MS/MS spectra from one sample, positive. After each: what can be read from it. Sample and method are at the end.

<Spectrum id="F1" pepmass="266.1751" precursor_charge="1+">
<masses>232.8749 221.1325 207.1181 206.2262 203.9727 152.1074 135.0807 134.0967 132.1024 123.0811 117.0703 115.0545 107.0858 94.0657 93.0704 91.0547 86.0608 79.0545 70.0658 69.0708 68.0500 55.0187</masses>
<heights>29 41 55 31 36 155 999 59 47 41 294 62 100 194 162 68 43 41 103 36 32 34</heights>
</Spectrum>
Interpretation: Likely formula C15H23NO3 ([M+H]+, ion C15H24NO3+). Confidence 0.71. Elutes at 3.8 min.
Peak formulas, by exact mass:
  152.1074 C9H14NO+ (C6H10O2 lost)
  135.0807 C9H11O+ (C6H13NO2 lost)
  134.0967 C9H12N+ (C6H12O3 lost)
  132.1024 C6H14NO2+ (C9H10O lost)
  123.0811 C8H11O+ (C7H13NO2 lost)
  117.0703 C9H9+ (C6H15NO3 lost)
  115.0545 C9H7+ (C6H17NO3 lost)
  107.0858 C8H11+ (C7H13NO3 lost)
  94.0657 C6H8N+ (C9H16O3 lost)
  93.0704 C7H9+ (C8H15NO3 lost)
  91.0547 C7H7+ (C8H17NO3 lost)
  86.0608 C4H8NO+ (C11H16O2 lost)
  79.0545 C6H7+ (C9H17NO3 lost)
  70.0658 C4H8N+ (C11H16O3 lost)

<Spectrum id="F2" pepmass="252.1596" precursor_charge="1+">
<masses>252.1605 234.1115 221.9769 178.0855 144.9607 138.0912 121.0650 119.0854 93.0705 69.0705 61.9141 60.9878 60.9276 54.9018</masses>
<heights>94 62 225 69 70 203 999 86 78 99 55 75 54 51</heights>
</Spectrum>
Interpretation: Likely formula C14H21NO3 ([M+H]+, ion C14H22NO3+). Confidence 0.90. Elutes at 3.2 min.
Peak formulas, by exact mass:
  252.1605 C14H22NO3+ precursor
  138.0912 C8H12NO+ (C6H10O2 lost)
  121.0650 C8H9O+ (C6H13NO2 lost)
  119.0854 C9H11+ (C5H11NO3 lost)
  93.0705 C7H9+ (C7H13NO3 lost)
  69.0705 C5H9+ (C9H13NO3 lost)
Structure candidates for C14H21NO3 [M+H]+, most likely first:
  0.09 CCCC(O)CC(=O)NCCc1ccc(O)cc1 (in silico)
  0.05 2-hydroxy-N-[2-(4-hydroxyphenyl)ethyl]-4-methylpentanamide, CC(C)CC(O)C(=O)NCCc1ccc(O)cc1
  0.86 not listed

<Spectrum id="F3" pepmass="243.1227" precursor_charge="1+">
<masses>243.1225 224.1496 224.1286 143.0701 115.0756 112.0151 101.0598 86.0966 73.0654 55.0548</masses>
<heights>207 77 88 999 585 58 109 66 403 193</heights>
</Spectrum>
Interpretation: Best ion formula, uncertain: C12H19O5+. Confidence 0.68. Elutes at 0.6 min.
Peak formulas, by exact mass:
  243.1225 C12H19O5+ precursor
  143.0701 C7H11O3+ (C5H8O2 lost)
  115.0756 C6H11O2+ (C6H8O3 lost)
  101.0598 C5H9O2+ (C7H10O3 lost)
  73.0654 C4H9O+ (C8H10O4 lost)
  55.0548 C4H7+ (C8H12O5 lost)
Structure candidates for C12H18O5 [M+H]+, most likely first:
  0.46 C=C(C)COC(=O)COCC(=O)OCC(=C)C
  0.54 not listed

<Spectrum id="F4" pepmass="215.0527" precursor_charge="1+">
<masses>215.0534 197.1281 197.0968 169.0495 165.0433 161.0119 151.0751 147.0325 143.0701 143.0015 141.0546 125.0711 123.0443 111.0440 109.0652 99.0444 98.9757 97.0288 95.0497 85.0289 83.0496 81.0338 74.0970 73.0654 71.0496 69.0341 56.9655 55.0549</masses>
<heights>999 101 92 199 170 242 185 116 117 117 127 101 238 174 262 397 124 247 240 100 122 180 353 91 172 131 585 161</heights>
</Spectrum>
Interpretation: Small ions: 99.0444 C5H7O2+, 85.0289 C4H5O2+, 83.0496 C5H7O+, 73.0654 C4H9O+, 71.0496 C4H7O+, 69.0341 C4H5O+, 55.0549 C4H7+. Elutes at 0.3 min.

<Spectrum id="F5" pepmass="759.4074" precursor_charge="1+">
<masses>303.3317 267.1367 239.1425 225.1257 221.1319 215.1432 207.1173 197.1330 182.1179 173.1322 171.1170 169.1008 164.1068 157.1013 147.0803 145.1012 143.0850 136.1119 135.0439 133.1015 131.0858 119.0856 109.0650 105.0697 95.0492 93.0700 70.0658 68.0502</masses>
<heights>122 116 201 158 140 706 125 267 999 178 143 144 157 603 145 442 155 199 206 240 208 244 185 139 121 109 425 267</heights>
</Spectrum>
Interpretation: Small ions: 173.1322 C13H17+, 171.1170 C13H15+, 169.1008 C13H13+, 157.1013 C12H13+, 145.1012 C11H13+, 136.1119 C9H14N+, 133.1015 C10H13+, 131.0858 C10H11+, 119.0856 C9H11+, 109.0650 C7H9O+, 105.0697 C8H9+, 95.0492 C6H7O+, 93.0700 C7H9+, 70.0658 C4H8N+, 68.0502 C4H6N+. Often a marker: 70.0658 (proline immonium); isomers are possible. Candidate ion formulas, none certain: C40H59N2O12+ 0.08. Elutes at 4.5 min.

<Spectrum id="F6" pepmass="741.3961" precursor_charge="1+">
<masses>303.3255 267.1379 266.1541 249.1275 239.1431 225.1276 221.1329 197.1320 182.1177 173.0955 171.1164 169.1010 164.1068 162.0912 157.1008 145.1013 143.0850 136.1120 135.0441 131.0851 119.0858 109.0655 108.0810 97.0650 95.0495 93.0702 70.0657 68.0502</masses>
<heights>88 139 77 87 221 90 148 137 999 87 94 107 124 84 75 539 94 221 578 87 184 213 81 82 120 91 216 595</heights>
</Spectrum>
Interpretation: Small ions: 171.1164 C13H15+, 169.1010 C13H13+, 157.1008 C12H13+, 145.1013 C11H13+, 136.1120 C9H14N+, 119.0858 C9H11+, 109.0655 C7H9O+, 108.0810 C7H10N+, 97.0650 C6H9O+, 95.0495 C6H7O+, 93.0702 C7H9+, 70.0657 C4H8N+, 68.0502 C4H6N+. Often a marker: 70.0657 (proline immonium); isomers are possible. Candidate ion formulas, none certain: C40H57N2O11+ 0.20. Elutes at 4.5 min.

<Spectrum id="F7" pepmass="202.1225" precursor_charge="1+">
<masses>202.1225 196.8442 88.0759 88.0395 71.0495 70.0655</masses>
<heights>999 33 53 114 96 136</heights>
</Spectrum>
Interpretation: Likely formula C13H15NO ([M+H]+, ion C13H16NO+). Confidence 0.78. Elutes at 2.2 min.
Peak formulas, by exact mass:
  202.1225 C13H16NO+ precursor
  88.0759 C4H10NO+ (C9H6 lost)
  71.0495 C4H7O+ (C9H9N lost)
  70.0655 C4H8N+ (C9H8O lost)

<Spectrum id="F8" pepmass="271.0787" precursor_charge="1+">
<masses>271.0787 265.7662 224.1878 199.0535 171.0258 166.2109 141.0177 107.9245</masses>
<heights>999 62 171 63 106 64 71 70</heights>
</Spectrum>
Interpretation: Composition C10H16NaO7+; not identified further. Another ion of the same compound would help confirm this. Elutes at 0.7 min.

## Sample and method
Listed for the study as a whole: Botrytis cinerea, Bacillus subtilis
Acquired on: Q Exactive HF
Preparation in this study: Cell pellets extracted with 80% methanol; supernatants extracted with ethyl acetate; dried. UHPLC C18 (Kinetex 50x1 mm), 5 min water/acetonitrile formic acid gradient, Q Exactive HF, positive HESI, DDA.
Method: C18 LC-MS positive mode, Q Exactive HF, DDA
Dataset: Botrytis-Bacillus - Interaction
MassIVE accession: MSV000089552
